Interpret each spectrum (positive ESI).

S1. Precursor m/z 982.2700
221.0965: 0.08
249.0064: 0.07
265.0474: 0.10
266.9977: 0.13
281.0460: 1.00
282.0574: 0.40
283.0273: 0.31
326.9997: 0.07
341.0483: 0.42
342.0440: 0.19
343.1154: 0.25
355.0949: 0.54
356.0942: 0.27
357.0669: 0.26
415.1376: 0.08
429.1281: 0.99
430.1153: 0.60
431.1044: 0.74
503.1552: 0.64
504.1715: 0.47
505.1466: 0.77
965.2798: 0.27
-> Likely siloxane background ion. This scan alone may not settle the call. Observed at 66.4 min.

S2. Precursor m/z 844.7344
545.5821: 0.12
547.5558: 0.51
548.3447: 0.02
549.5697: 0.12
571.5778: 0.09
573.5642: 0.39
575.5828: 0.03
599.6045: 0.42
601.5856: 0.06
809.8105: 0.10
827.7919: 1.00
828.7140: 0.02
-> Ion formula probably C53H98NO6+. Observed at 68.1 min.

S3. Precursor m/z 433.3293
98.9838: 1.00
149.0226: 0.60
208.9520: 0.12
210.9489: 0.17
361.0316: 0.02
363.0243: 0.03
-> Ion formula probably C27H45O4+. Much of the strong signal is not assigned to this ion. Observed at 65.3 min.

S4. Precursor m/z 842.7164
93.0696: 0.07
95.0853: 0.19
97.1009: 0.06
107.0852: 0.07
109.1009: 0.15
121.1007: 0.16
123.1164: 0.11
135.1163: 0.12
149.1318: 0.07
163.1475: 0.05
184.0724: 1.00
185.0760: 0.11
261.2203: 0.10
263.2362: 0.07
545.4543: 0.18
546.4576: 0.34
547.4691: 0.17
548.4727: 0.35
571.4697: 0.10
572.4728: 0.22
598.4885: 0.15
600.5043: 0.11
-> Fragments with one fitting formula: 135.1163 C10H15+, 123.1164 C9H15+, 121.1007 C9H13+, 109.1009 C8H13+, 95.0853 C7H11+. Observed at 67.1 min.

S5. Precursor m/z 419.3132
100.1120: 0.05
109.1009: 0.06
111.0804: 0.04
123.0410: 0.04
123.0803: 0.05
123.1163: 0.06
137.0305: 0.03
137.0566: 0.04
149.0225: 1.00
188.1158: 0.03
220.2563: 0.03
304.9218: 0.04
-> [M+H]+ of C26H42O4; a weak lead is Diisononyl phthalate, CC(C)CCCCCCOC(=O)c1ccccc1C(=O)OCCCCCCC(C)C or something close to it. Observed at 64.6 min.
Ranked candidates for C26H42O4 [M+H]+: Diisononyl phthalate, CC(C)CCCCCCOC(=O)c1ccccc1C(=O)OCCCCCCC(C)C, p=61%; Octyl decyl phthalate, CCCCCCCCCCOC(=O)c1ccccc1C(=O)OCCCCCCCC, p=3%; Dinonyl phthalate, CCCCCCCCCOC(=O)c1ccccc1C(=O)OCCCCCCCCC, p=3%; something else, p=33%

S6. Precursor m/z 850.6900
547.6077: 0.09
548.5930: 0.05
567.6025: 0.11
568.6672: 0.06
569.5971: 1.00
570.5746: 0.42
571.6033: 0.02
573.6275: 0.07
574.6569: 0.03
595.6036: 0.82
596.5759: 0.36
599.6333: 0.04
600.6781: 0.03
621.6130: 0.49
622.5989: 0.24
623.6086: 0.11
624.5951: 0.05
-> Ion formula probably C53H94NaO6+. Observed at 68.1 min.

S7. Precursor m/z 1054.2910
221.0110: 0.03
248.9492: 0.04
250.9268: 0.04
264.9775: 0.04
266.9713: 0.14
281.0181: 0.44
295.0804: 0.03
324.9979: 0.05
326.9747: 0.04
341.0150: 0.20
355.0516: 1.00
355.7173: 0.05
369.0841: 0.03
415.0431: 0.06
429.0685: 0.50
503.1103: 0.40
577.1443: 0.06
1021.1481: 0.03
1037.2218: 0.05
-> Likely siloxane background ion. This scan alone may not settle the call. Observed at 67.4 min.

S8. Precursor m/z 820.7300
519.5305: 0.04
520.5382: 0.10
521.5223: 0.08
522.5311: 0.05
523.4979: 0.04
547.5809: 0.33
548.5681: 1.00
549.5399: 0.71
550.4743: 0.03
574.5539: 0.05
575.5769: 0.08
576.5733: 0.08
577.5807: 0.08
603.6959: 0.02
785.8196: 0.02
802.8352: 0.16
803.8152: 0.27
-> Ion formula probably C51H98NO6+. This scan alone may not settle the call. Much of the strong signal is not assigned to this ion. Observed at 67.7 min.

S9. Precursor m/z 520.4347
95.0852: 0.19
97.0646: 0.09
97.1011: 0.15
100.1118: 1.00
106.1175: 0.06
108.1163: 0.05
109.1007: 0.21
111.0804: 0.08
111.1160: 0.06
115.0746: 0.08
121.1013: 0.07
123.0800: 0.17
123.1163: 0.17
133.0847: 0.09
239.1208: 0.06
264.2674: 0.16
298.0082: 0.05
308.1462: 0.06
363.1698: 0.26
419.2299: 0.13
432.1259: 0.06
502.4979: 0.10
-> Fragments with one fitting formula: 123.1163 C9H15+, 123.0800 C8H11O+, 109.1007 C8H13+, 100.1118 C6H14N+, 95.0852 C7H11+. Tentative formulas, best first: C32H58NO4+ 0.49. Observed at 64.5 min.

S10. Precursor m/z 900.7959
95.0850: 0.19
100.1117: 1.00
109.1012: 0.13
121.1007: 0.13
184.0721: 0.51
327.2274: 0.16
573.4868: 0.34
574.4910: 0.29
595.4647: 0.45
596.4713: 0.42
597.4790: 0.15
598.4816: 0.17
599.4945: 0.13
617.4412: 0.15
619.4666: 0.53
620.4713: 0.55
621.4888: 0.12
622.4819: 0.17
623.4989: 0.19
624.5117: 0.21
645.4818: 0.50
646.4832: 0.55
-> Fragments with one fitting formula: 121.1007 C9H13+, 109.1012 C8H13+, 100.1117 C6H14N+, 95.0850 C7H11+. Observed at 67.9 min.

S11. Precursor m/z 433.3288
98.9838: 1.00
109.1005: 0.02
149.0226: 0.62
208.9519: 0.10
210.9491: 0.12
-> Ion formula probably C27H45O4+. Much of the strong signal is not assigned to this ion. Observed at 64.0 min.

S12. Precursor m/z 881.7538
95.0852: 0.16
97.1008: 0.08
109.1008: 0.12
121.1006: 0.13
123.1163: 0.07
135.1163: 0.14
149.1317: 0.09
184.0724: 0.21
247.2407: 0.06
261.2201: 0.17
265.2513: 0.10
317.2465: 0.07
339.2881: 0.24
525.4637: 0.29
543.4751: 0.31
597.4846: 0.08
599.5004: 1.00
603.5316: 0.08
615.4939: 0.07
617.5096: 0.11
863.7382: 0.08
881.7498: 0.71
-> Fragments with one fitting formula: 149.1317 C11H17+, 135.1163 C10H15+, 121.1006 C9H13+, 109.1008 C8H13+, 95.0852 C7H11+. Observed at 65.4 min.

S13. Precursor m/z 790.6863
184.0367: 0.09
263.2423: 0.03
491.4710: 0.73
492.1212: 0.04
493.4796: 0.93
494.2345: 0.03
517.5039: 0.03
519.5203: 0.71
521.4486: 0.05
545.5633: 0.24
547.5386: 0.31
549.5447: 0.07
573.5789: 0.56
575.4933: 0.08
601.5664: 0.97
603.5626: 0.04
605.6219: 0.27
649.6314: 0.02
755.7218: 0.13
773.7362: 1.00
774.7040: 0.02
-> Ion formula probably C49H92NO6+. Observed at 66.7 min.

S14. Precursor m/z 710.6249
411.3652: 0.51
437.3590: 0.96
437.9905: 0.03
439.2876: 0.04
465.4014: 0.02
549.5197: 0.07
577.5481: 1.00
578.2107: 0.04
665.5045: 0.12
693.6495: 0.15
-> Ion formula C43H84NO6+; adduct and structure open. This scan alone may not settle the call. Observed at 64.9 min.

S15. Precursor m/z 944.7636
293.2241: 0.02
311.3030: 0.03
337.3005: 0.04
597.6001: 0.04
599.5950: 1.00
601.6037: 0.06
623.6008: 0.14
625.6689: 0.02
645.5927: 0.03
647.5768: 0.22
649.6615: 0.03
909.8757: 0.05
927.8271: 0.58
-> Ion formula probably C61H102NO6+. Observed at 67.8 min.

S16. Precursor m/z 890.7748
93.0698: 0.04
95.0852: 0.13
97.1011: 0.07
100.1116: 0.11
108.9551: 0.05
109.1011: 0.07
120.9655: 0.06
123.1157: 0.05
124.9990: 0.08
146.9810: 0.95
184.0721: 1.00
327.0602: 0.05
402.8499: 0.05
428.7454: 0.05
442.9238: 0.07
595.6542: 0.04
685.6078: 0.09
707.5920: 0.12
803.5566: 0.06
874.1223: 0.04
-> Fragments with one fitting formula: 123.1157 C9H15+, 109.1011 C8H13+, 100.1116 C6H14N+, 97.1011 C7H13+, 95.0852 C7H11+. Observed at 65.0 min.

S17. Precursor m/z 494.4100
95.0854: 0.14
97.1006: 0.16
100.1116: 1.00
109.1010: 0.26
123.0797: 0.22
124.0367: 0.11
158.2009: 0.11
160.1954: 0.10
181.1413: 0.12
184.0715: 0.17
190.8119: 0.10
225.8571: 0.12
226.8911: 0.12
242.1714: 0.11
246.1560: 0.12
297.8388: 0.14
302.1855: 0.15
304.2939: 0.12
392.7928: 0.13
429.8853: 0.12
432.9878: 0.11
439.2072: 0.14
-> Fragments with one fitting formula: 109.1010 C8H13+, 100.1116 C6H14N+, 97.1006 C7H13+, 95.0854 C7H11+. Observed at 64.5 min.

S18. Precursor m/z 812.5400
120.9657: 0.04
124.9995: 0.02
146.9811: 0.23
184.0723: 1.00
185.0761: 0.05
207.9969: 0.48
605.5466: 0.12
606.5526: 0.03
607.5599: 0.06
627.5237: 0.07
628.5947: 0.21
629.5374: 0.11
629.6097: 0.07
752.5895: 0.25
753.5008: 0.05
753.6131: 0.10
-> Probably PS 38:4, C44H78NO10P, as [M+H]+. Observed at 64.5 min.

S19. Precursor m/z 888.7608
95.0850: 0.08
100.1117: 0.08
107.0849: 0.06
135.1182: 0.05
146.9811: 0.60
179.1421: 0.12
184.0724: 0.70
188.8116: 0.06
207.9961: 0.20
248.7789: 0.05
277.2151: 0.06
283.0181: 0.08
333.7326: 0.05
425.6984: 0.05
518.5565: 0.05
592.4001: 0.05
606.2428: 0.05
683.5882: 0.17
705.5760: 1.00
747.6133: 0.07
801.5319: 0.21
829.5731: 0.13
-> Fragments with one fitting formula: 107.0849 C8H11+, 100.1117 C6H14N+, 95.0850 C7H11+. Observed at 64.1 min.

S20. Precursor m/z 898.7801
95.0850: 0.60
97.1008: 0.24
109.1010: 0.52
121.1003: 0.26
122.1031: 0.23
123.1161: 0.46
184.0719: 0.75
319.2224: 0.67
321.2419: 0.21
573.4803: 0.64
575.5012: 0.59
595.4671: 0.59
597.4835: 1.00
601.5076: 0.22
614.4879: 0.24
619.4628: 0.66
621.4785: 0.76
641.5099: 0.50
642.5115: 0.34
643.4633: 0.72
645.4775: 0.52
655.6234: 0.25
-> Fragments with one fitting formula: 123.1161 C9H15+, 121.1003 C9H13+, 109.1010 C8H13+, 97.1008 C7H13+, 95.0850 C7H11+. Observed at 68.1 min.

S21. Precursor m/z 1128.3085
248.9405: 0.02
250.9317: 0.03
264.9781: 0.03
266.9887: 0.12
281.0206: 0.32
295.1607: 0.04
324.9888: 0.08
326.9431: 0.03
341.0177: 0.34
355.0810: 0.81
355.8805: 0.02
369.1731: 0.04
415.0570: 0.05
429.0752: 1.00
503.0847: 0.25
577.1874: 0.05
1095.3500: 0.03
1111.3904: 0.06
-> Likely siloxane background ion. This scan alone may not settle the call. Observed at 68.2 min.

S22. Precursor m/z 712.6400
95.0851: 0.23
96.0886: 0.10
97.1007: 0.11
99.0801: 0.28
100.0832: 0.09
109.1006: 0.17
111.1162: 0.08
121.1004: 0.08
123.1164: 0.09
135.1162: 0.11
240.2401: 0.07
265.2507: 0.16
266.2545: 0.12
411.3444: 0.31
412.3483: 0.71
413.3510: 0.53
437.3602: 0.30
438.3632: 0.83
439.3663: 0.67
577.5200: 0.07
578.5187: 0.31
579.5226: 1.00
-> Ion formula probably C43H86NO6+. Observed at 65.0 min.

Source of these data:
Organism: Mus musculus
Acquired on: LTQ Orbitrap Velos
Preparation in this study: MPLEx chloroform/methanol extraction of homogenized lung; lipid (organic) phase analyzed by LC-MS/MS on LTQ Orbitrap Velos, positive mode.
This injection: method: lipidomics LC-MS/MS positive mode, LTQ Orbitrap Velos; material: lung; time: 1 days
Title: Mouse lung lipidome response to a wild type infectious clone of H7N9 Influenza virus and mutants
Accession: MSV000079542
